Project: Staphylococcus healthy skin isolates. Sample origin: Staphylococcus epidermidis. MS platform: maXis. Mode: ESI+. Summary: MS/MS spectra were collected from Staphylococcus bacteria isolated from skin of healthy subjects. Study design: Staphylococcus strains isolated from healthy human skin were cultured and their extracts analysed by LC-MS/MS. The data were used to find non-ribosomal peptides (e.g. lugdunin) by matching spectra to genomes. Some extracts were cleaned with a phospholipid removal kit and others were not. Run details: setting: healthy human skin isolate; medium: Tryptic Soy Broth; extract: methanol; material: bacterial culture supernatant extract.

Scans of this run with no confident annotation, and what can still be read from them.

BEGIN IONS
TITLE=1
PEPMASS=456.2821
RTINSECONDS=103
110.0728 28
147.0710 40
185.1635 38
197.1292 28
215.1390 361 C10H19N2O3+
216.1441 40
217.1183 47 C9H17N2O4+
225.1280 33
229.1559 29
230.1106 47
244.1299 999
245.1212 100 C9H17N4O4+
454.2260 30
456.2780 294 precursor
END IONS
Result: Ion formula probably C21H38N5O6+. This scan alone may not settle the call.

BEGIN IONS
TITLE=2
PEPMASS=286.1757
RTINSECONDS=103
110.0687 68
116.0724 250
127.0851 145 C6H11N2O+
155.0820 352 C7H11N2O2+
156.0744 96
171.1126 73 C8H15N2O2+
183.1501 71 C10H19N2O+
211.1052 159 C10H15N2O3+
228.1463 64
229.1529 264 C11H21N2O3+
232.1474 73
256.1620 72
268.1626 115 C13H22N3O3+
286.1756 999 precursor
END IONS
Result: C13H24N3O4+; most likely C13H23N3O4 as [M+H]+. No structure assigned. This scan alone may not settle the call.
Chance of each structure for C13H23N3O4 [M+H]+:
  CC(C)CC(N)C(=O)NCC(=O)N1CCCC1C(=O)O, p=17%
  Ile-Gly-Pro, CCC(C)C(N)C(=O)NCC(=O)N1CCCC1C(=O)O, p=9%
  Gly-Leu-Pro, CC(C)CC(NC(=O)CN)C(=O)N1CCCC1C(=O)O, p=6%
  Gly-Ile-Pro, CCC(C)C(NC(=O)CN)C(=O)N1CCCC1C(=O)O, p=4%
  none of these, p=64%

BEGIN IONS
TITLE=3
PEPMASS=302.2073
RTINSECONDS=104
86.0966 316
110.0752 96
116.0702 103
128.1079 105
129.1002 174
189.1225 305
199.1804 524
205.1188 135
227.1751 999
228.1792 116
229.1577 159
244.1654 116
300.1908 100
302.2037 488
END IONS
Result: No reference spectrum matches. Ranked ion formulas (unconfirmed): C14H28N3O4+ 0.24. Losses from the precursor: C2H5NO2 to 227.1751. By mass alone: 116.0702 C5H10NO2+, 86.0966 C5H12N+. Commonly read as 86.0966 (leucine or isoleucine immonium), though other structures fit.

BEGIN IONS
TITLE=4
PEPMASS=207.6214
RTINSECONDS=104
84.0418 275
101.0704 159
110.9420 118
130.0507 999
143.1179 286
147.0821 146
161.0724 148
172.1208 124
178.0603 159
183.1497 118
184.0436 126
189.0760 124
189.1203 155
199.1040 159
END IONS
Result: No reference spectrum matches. Formula: undetermined.

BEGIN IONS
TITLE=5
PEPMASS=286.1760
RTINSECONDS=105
110.0598 66 C6H8NO+
116.0692 215 C5H10NO2+
127.0872 352 C6H11N2O+
129.0986 81
155.0811 354 C7H11N2O2+
156.0815 68
173.0925 99 C7H13N2O3+
183.1460 130
187.1132 67
193.0583 118
211.1125 66
211.1428 181 C11H19N2O2+
229.1530 79 C11H21N2O3+
286.1747 999 precursor
END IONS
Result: C13H24N3O4+; most likely C13H23N3O4 as [M+H]+. No structure assigned. This scan alone may not settle the call.
Chance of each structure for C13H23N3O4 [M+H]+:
  CC(C)CC(N)C(=O)NCC(=O)N1CCCC1C(=O)O, p=17%
  Ile-Gly-Pro, CCC(C)C(N)C(=O)NCC(=O)N1CCCC1C(=O)O, p=9%
  Gly-Leu-Pro, CC(C)CC(NC(=O)CN)C(=O)N1CCCC1C(=O)O, p=6%
  Gly-Ile-Pro, CCC(C)C(NC(=O)CN)C(=O)N1CCCC1C(=O)O, p=4%
  none of these, p=64%

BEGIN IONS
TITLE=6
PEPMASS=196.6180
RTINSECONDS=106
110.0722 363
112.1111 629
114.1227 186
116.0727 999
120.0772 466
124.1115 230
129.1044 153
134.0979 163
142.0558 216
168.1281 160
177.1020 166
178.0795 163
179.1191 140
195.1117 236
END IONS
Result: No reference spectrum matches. Formula: undetermined.

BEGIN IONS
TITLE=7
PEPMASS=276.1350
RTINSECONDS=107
84.0466 33
116.0697 132 C5H10NO2+
120.0816 208 C8H10N+
186.0911 63 C12H12NO+
188.0706 94 C11H10NO2+
205.0935 69
230.1203 46
231.1133 306 C13H15N2O2+
232.1219 55
249.0905 61
259.1075 999 C14H15N2O3+
260.1070 180
266.1208 34
276.1356 574 precursor
END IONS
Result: Tentatively Cyclo(S-Phe-S-Gln), NC(=O)CCC1NC(=O)C(Cc2ccccc2)NC1=O or a related isomer (C14H17N3O3, [M+H]+).
Chance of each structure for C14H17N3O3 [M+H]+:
  Cyclo(S-Phe-S-Gln), NC(=O)CCC1NC(=O)C(Cc2ccccc2)NC1=O, p=61%
  none of these, p=39%

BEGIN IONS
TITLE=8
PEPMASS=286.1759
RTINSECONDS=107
86.0984 243
116.0715 522 C5H10NO2+
126.0553 184 C6H8NO2+
127.0864 397 C6H11N2O+
129.1051 167
155.0829 538 C7H11N2O2+
165.0657 177
183.1468 246 C10H19N2O+
211.1436 138 C11H19N2O2+
227.1019 225 C10H15N2O4+
229.1140 150
229.1561 281 C11H21N2O3+
269.1650 170
286.1780 999 precursor
END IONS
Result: C13H24N3O4+; most likely C13H23N3O4 as [M+H]+. No structure assigned. This scan alone may not settle the call.
Chance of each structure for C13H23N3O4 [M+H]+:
  CC(C)CC(N)C(=O)NCC(=O)N1CCCC1C(=O)O, p=17%
  Ile-Gly-Pro, CCC(C)C(N)C(=O)NCC(=O)N1CCCC1C(=O)O, p=9%
  Gly-Leu-Pro, CC(C)CC(NC(=O)CN)C(=O)N1CCCC1C(=O)O, p=6%
  Gly-Ile-Pro, CCC(C)C(NC(=O)CN)C(=O)N1CCCC1C(=O)O, p=4%
  none of these, p=64%

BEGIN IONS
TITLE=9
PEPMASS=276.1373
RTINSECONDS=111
110.0710 352 C5H8N3+
111.0735 68
116.0712 999 C5H10NO2+
120.0837 158
155.0910 111
188.0712 103 C11H10NO2+
205.0957 116 C11H13N2O2+
231.1116 252 C13H15N2O2+
249.1016 102
259.1065 640 C14H15N2O3+
260.1137 132
266.1260 290
267.1289 67
276.1338 448 precursor
END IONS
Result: Ion formula probably C14H18N3O3+.

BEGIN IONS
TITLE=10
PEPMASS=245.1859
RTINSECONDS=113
86.0968 280 C5H12N+
116.0949 15
129.1030 25 C6H13N2O+
130.0823 16
132.1011 58 C6H14NO2+
147.0692 22
147.1154 29 C11H15+
199.1451 13 C10H19N2O2+
199.1873 23
201.1199 25
205.0998 16
209.0905 13
217.1391 14
245.1850 999 precursor
END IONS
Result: C12H25N2O3+; most likely C12H24N2O3 as [M+H]+. No structure assigned.
Chance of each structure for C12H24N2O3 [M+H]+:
  Leucylleucine, CC(C)CC(N)C(=O)NC(CC(C)C)C(=O)O, p=7%
  H-Leu-Ile-OH, CCC(C)C(NC(=O)C(N)CC(C)C)C(=O)O, p=5%
  none of these, p=88%

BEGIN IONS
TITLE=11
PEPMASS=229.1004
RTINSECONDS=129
98.0606 25
116.0664 32
125.0721 74 C6H9N2O+
153.0373 21
153.0965 34
154.1256 21
181.0956 999 C9H13N2O2+
182.0817 31
182.1026 113
201.1218 29
211.0819 20
229.1002 893 precursor
END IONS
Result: Tentatively cyclo(methionylpropyl), CSCCC1NC(=O)C2CCCN2C1=O or a related isomer (C10H16N2O2S, [M+H]+).
Chance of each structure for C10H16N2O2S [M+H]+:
  cyclo(methionylpropyl), CSCCC1NC(=O)C2CCCN2C1=O, p=60%
  none of these, p=40%

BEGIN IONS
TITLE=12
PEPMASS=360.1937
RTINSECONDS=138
106.0491 60 C3H8NO3+
116.0711 139 C5H10NO2+
120.0805 90 C8H10N+
169.0752 49 C11H9N2+
213.1608 72 C11H21N2O2+
217.1341 445 C13H17N2O+
218.1396 63
229.1184 111 C10H17N2O4+
243.1335 86 C11H19N2O4+
245.1293 753 C14H17N2O2+
246.1316 136
247.1162 87
263.1403 238 C14H19N2O3+
360.1931 999 precursor
END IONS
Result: Tentatively Pro-Phe-Pro, O=C(NC(Cc1ccccc1)C(=O)N1CCCC1C(=O)O)C1CCCN1 or a related isomer (C19H25N3O4, [M+H]+).
Chance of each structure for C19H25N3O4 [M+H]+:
  Pro-Phe-Pro, O=C(NC(Cc1ccccc1)C(=O)N1CCCC1C(=O)O)C1CCCN1, p=50%
  Phe-Pro-Pro, NC(Cc1ccccc1)C(=O)N1CCCC1C(=O)N1CCCC1C(=O)O, p=10%
  none of these, p=40%

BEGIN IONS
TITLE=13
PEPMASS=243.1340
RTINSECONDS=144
84.0448 81 C4H6NO+
86.0928 38
113.0674 42
129.0606 49
132.1020 301 C6H14NO2+
141.0706 54
166.0816 36
181.0790 44
196.1499 34
197.1274 630 C10H17N2O2+
198.1330 110
225.1175 39
225.1597 41
243.1346 999 precursor
END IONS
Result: C11H19N2O4+; most likely C11H18N2O4 as [M+H]+. No structure assigned. This scan alone may not settle the call.
Chance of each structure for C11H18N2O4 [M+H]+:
  Pyroglutamylleucine, CC(C)CC(NC(=O)C1CCC(=O)N1)C(=O)O, p=29%
  PyroglutamylIsoleucine, CCC(C)C(NC(=O)C1CCC(=O)N1)C(=O)O, p=12%
  2-[(5-oxopyrrolidine-2-carbonyl)amino]hexanoic acid, CCCCC(NC(=O)C1CCC(=O)N1)C(=O)O, p=6%
  none of these, p=53%

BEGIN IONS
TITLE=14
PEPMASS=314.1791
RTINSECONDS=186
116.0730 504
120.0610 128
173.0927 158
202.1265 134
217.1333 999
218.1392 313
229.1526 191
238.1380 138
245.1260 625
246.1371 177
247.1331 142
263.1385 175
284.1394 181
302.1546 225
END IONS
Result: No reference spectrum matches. Formula: undetermined.

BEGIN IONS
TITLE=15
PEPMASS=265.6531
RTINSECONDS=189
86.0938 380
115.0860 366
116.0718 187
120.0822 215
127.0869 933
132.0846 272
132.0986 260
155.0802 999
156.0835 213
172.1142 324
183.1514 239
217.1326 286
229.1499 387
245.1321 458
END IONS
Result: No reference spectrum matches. Formula: undetermined.

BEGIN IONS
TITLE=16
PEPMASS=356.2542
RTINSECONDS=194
98.0976 27 C6H12N+
154.1606 107 C10H20N+
155.1624 11
197.1663 73 C11H21N2O+
198.1650 10
211.1805 141 C12H23N2O+
212.1877 15
239.1435 15
239.1743 174 C13H23N2O2+
240.1798 18
243.1698 409 C12H23N2O3+
244.1707 61
338.2388 10
356.2549 999 precursor
END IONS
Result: C18H34N3O4+; most likely C18H33N3O4 as [M+H]+. No structure assigned. Likely class: Carboxylic acids and derivatives. This scan alone may not settle the call.

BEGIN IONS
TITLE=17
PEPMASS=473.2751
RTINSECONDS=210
104.0497 45 C7H6N+
174.1249 173
186.1256 45
215.1382 301 C10H19N2O3+
229.1562 92
231.1495 250 C14H19N2O+
232.1534 44
243.1153 46
259.1429 285 C15H19N2O2+
260.1489 37
343.2019 48 C20H27N2O3+
360.1907 221 C19H26N3O4+
361.1841 42 C18H25N4O4+
473.2733 999 precursor
END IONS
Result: Ion formula probably C25H37N4O5+.

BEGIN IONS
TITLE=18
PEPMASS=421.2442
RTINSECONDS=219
151.1230 52 C9H15N2+
166.0862 50 C9H12NO2+
169.1303 37
179.1186 112 C10H15N2O+
207.1118 769 C11H15N2O2+
208.1150 65
215.1390 999 C10H19N2O3+
216.1419 157
229.1570 38
421.2414 83 precursor
END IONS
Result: C21H33N4O5+; most likely C21H32N4O5 as [M+H]+. No structure assigned. This scan alone may not settle the call.

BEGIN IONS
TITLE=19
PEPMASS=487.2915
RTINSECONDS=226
183.1480 308 C10H19N2O+
188.1466 420
215.1411 721
216.1386 203 C14H18NO+
228.1357 163
229.1336 250 C14H17N2O+
229.1497 353
230.1472 196 C10H20N3O3+
245.1670 679 C15H21N2O+
273.1605 355 C16H21N2O2+
325.1491 180 C14H21N4O5+
341.1689 215
374.2120 396 C25H28NO2+
487.2845 999
END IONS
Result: C26H39N4O5+; most likely C26H38N4O5 as [M+H]+. No structure assigned. This scan alone may not settle the call.

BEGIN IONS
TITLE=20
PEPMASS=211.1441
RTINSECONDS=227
86.0955 107 C5H12N+
163.1230 32 C10H15N2+
165.1379 45 C10H17N2+
183.1488 122 C10H19N2O+
185.0759 85
211.1421 999 precursor
END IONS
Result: C11H19N2O2+; most likely C11H18N2O2 as [M+H]+. No structure assigned.
Chance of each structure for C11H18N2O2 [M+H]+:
  Cyclo(proline-leucine), CC(C)CC1NC(=O)C2CCCN2C1=O, p=34%
  none of these, p=66%

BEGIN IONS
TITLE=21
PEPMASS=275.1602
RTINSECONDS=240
102.0912 428 C5H12NO+
130.0872 312 C6H12NO2+
146.0811 194 C6H12NO3+
147.0817 80
147.8887 63
148.0735 63
148.0967 199 C6H14NO3+
163.0479 61
203.1408 55 C9H19N2O3+
212.0990 51
229.1562 999 C11H21N2O3+
239.1523 48
257.1462 53 C12H21N2O4+
275.1588 949 precursor
END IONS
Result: C12H23N2O5+; most likely C12H22N2O5 as [M+H]+. No structure assigned.

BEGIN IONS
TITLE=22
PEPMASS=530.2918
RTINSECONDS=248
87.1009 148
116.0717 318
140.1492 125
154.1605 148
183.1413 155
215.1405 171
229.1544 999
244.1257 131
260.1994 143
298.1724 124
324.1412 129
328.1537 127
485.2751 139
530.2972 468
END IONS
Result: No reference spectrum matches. Formula: undetermined. Losses from the precursor: CH3NO to 485.2751. By mass alone: 154.1605 C10H20N+, 116.0717 C5H10NO2+.

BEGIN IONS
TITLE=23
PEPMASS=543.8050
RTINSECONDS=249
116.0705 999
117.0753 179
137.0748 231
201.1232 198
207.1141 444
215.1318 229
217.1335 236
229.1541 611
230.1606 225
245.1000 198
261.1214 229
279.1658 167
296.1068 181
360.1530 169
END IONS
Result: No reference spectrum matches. Formula: undetermined. By mass alone: 116.0705 C5H10NO2+.

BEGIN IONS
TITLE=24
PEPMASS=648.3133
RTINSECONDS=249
116.0689 97
211.1341 92 C12H19O3+
215.1368 137
229.1537 603
230.1084 209
244.1080 107
244.1317 214
245.1139 110
262.1636 210
293.1309 110
295.1180 120
391.2278 95
505.2507 105
648.3080 999 precursor
END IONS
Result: C31H43N7NaO7+; most likely C31H43N7O7 as [M+Na]+. No structure assigned. This ion alone may not settle the call.

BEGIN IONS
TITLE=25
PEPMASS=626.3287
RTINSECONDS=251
183.1474 140
211.1394 179 C6H19N4O4+
229.1542 999 C11H21N2O3+
230.1587 116
273.1358 250
301.1250 156
326.2079 274
395.2324 130
396.2417 90
398.1818 122
511.2659 262
512.2632 94
623.3840 107
626.3324 122 precursor
END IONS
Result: Ion formula probably C31H44N7O7+.

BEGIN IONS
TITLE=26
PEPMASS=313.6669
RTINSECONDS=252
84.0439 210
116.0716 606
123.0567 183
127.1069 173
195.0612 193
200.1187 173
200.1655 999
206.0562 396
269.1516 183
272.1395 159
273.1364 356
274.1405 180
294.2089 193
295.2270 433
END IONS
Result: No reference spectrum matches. Formula: undetermined.

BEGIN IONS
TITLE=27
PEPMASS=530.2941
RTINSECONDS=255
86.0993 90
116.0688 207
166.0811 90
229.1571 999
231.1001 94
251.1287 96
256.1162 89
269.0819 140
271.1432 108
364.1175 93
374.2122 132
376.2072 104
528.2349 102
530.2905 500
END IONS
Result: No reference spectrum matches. Formula: undetermined. By mass alone: 116.0688 C5H10NO2+.

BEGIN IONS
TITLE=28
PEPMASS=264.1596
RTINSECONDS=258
94.0756 24
103.0537 26
116.0699 24
120.0813 226 C8H10N+
121.0832 23
150.0624 23
166.0503 36
166.0853 999 C9H12NO2+
167.0902 130
218.1558 58 C14H20NO+
219.1548 26
264.1594 231 precursor
END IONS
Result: Tentatively Phe-C6:0, CCCCCC(=O)NC(Cc1ccccc1)C(=O)O (C15H21NO3, [M+H]+). Likely class: Carboxylic acids and derivatives.
Chance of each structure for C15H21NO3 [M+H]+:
  Phe-C6:0, CCCCCC(=O)NC(Cc1ccccc1)C(=O)O, p=64%
  2-(4-methylpentanoylamino)-3-phenylpropanoic acid, CC(C)CCC(=O)NC(Cc1ccccc1)C(=O)O, p=7%
  none of these, p=29%

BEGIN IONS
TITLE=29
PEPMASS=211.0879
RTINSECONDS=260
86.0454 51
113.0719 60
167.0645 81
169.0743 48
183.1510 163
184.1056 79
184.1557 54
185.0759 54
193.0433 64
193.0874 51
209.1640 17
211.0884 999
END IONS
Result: The ion is C13H11N2O+. This scan alone may not settle the call.
